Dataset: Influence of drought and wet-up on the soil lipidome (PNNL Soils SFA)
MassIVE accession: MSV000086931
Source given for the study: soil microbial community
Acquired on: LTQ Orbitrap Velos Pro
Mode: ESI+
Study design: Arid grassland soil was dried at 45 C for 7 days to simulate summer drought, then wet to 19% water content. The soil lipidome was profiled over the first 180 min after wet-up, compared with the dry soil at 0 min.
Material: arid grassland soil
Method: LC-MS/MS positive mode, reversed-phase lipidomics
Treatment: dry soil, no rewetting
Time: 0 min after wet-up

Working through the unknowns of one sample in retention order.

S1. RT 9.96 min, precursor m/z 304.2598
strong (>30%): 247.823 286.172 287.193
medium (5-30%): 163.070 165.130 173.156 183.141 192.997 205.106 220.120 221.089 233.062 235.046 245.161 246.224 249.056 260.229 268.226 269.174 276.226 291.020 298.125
Tentative composition C18H35NNaO+. Another ion of the same compound would help confirm this. Much of the strong signal is not assigned to this ion.

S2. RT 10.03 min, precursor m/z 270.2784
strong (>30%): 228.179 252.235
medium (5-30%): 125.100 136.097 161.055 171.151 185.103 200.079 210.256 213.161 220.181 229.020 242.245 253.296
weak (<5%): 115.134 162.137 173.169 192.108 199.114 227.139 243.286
Tentative composition C17H36NO+. A better scan would help confirm this. Much of the strong signal is not assigned to this ion.

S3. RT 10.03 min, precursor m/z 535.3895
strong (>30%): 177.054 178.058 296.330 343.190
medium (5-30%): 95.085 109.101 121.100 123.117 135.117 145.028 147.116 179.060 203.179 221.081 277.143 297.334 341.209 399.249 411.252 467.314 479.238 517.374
By mass alone: 147.116 C11H15+, 135.117 C10H15+, 123.117 C9H15+, 121.100 C9H13+, 109.101 C8H13+, 95.085 C7H11+.

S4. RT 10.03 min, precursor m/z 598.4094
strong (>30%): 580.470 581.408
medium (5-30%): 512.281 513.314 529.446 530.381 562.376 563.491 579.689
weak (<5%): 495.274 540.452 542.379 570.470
Tentative composition C36H56NO6+. Another ion of the same compound would help confirm this.

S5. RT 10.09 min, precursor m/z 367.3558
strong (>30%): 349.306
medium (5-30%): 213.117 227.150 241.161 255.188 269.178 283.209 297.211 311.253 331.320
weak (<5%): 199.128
Tentative composition C24H47O2+. Much of the strong signal is not assigned to this ion.

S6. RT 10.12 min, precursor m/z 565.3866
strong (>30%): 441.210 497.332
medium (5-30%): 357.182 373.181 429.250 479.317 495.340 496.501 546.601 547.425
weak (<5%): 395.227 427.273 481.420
Tentative composition C36H53O5+. A better scan would help confirm this. Much of the strong signal is not assigned to this ion.

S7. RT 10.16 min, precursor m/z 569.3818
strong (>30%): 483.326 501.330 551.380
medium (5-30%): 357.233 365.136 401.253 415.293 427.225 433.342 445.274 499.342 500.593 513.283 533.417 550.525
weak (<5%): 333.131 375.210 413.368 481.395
Tentative composition C35H53O6+. Much of the strong signal is not assigned to this ion.

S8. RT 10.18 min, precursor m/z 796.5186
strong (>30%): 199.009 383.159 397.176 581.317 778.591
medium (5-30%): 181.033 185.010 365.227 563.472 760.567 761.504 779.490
The ion is C43H74NO12+. A better scan would help confirm this.

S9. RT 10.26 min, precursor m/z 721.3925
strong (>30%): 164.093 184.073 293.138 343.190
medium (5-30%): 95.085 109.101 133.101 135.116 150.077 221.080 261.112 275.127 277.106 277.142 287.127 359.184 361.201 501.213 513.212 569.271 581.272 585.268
By mass alone: 164.093 C7H10N5+, 150.077 C6H8N5+, 135.116 C10H15+, 133.101 C10H13+, 109.101 C8H13+, 95.085 C7H11+.

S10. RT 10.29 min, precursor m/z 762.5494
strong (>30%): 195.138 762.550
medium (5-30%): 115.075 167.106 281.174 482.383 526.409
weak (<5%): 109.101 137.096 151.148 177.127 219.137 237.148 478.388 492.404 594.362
By mass alone: 151.148 C11H19+, 137.096 C9H13O+, 115.075 C6H11O2+.

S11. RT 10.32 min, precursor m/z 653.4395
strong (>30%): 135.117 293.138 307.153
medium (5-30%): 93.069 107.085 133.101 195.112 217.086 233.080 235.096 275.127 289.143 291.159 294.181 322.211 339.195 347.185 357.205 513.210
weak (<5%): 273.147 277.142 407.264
Formula candidates: C40H61O7+ (87% of fragment height). If right, neutral C40H60O7, [M+H]+. Assuming C40H61O7+: peaks explained: 357.205 C22H29O4+, 347.185 C20H27O5+, 339.195 C22H27O3+, 307.153 C17H23O5+, 293.138 C16H21O5+, 291.159 C17H23O4+, 289.143 C17H21O4+, 277.142 C16H21O4+, 275.127 C16H19O4+, 273.147 C17H21O3+, 235.096 C13H15O4+, 233.080 C13H13O4+, 217.086 C13H13O3+, 135.117 C10H15+, 133.101 C10H13+, 107.085 C8H11+, 93.069 C7H9+.

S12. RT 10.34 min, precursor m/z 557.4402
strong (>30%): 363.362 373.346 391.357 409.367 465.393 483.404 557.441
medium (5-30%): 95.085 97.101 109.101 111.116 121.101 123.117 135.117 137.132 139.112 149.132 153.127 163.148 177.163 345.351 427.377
Tentative composition C32H61O7+. Confidence 0.56.
Peak formulas, by exact mass: 557.441: precursor; 483.404: C29H55O5+ (loss of C3H6O2); 465.393: C29H53O4+ (loss of C3H8O3); 427.377: C26H51O4+ (loss of C6H10O3); 409.367: C26H49O3+ (loss of C6H12O4); 391.357: C26H47O2+ (loss of C6H14O5); 363.362: C25H47O+ (loss of C7H14O6); 345.351: C25H45+; 177.163: C13H21+; 163.148: C12H19+; 153.127: C10H17O+; 149.132: C11H17+; 139.112: C9H15O+; 137.132: C10H17+; 135.117: C10H15+; 123.117: C9H15+; 121.101: C9H13+; 111.116: C8H15+; 109.101: C8H13+; 97.101: C7H13+; 95.085: C7H11+

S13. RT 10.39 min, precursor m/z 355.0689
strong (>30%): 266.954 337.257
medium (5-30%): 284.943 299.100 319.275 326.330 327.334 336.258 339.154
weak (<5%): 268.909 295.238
Reads as siloxane background ion. A better scan would help confirm this. Confidence 0.93.

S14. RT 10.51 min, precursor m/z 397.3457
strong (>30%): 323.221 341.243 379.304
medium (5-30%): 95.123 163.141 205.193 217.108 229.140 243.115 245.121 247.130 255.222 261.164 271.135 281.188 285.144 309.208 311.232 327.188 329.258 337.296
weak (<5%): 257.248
The ion is C28H45O+. A better scan would help confirm this. Much of the strong signal is not assigned to this ion.

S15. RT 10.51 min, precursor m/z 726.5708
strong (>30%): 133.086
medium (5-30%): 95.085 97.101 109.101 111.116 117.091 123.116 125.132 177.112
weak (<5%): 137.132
C38H80NO11+; most likely C38H76O11 as [M+NH4]+. No structure assigned. Confidence 0.90.
Peak formulas, by exact mass: 137.132: C10H17+; 125.132: C9H17+; 123.116: C9H15+; 117.091: C6H13O2+; 111.116: C8H15+; 109.101: C8H13+; 97.101: C7H13+; 95.085: C7H11+
Candidates for C38H76O11 [M+NH4]+, with the chance of each: CCCCCCCCC=CCCCCCCCCOCCOCCOCCOCCOCCOCCOCCOCCOCCOCCO (47%); CCCCCCCCC=CCCCCCCCCC(O)COCCOCCOCCOCCOCCOCCOCCOCCOCCO (in silico) (3%); other (50%)

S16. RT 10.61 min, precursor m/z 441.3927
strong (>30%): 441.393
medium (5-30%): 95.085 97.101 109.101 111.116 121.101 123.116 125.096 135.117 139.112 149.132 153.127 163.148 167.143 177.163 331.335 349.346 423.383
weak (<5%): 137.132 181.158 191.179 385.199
A weak lead: MG 24:1, C27H52O4, [M+H]+. Confidence 0.67.
Peak formulas, by exact mass: 441.393: precursor; 423.383: C27H51O3+ (loss of H2O); 349.346: C24H45O+ (loss of C3H8O3); 331.335: C24H43+ (loss of C3H10O4); 191.179: C14H23+; 181.158: C12H21O+; 177.163: C13H21+; 167.143: C11H19O+; 163.148: C12H19+; 153.127: C10H17O+; 149.132: C11H17+; 139.112: C9H15O+; 137.132: C10H17+; 135.117: C10H15+; 125.096: C8H13O+; 123.116: C9H15+; 121.101: C9H13+; 111.116: C8H15+; 109.101: C8H13+; 97.101: C7H13+; 95.085: C7H11+

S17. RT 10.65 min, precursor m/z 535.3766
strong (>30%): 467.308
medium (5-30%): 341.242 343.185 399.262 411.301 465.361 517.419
Tentative composition C35H51O4+. A better scan would help confirm this. Much of the strong signal is not assigned to this ion.

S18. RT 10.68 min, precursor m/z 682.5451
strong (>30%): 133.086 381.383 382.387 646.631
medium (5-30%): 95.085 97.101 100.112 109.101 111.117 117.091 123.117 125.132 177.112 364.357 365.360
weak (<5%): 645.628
Reads as inorganic or metal-containing ion. A better scan would help confirm this. Confidence 0.78.

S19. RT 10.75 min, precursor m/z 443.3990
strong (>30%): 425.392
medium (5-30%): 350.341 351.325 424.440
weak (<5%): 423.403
Tentative composition C27H53O4+. What was isolated is the M+2 isotope of that ion.

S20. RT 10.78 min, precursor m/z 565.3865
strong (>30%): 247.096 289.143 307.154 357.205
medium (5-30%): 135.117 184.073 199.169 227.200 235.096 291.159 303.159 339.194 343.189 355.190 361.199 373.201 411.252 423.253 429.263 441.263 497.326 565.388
Tentative composition C36H53O5+. Confidence 0.74.
Peak formulas, by exact mass: 565.388: precursor; 497.326: C31H45O5+ (loss of C5H8); 441.263: C27H37O5+ (loss of C9H16); 429.263: C26H37O5+ (loss of C10H16); 423.253: C27H35O4+ (loss of C9H18O); 411.252: C26H35O4+ (loss of C10H18O); 373.201: C22H29O5+ (loss of C14H24); 361.199: C21H29O5+; 357.205: C22H29O4+; 355.190: C22H27O4+; 343.189: C21H27O4+; 339.194: C22H27O3+; 307.154: C17H23O5+; 303.159: C18H23O4+; 291.159: C17H23O4+; 289.143: C17H21O4+; 247.096: C14H15O4+; 235.096: C13H15O4+; 227.200: C14H27O2+; 199.169: C12H23O2+; 184.073: C9H12O4+•; 135.117: C10H15+

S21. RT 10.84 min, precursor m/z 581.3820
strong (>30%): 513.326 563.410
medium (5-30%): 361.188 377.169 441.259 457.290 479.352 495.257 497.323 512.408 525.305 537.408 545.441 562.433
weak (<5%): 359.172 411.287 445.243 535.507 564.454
Tentative composition C36H53O6+. A better scan would help confirm this. Much of the strong signal is not assigned to this ion.

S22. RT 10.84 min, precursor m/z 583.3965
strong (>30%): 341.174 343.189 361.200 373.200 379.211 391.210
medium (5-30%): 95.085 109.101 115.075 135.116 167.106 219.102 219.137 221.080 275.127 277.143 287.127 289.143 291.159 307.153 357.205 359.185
C36H55O6+; most likely C36H54O6 as [M+H]+. No structure assigned. Confidence 0.89.
Peak formulas, by exact mass: 391.210: C22H31O6+ (loss of C14H24); 379.211: C21H31O6+; 373.200: C22H29O5+; 361.200: C21H29O5+; 359.185: C21H27O5+; 357.205: C22H29O4+; 343.189: C21H27O4+; 341.174: C21H25O4+; 307.153: C17H23O5+; 291.159: C17H23O4+; 289.143: C17H21O4+; 287.127: C17H19O4+; 277.143: C16H21O4+; 275.127: C16H19O4+; 221.080: C12H13O4+; 219.137: C14H19O2+; 219.102: C13H15O3+; 167.106: C10H15O2+; 135.116: C10H15+; 115.075: C6H11O2+; 109.101: C8H13+; 95.085: C7H11+
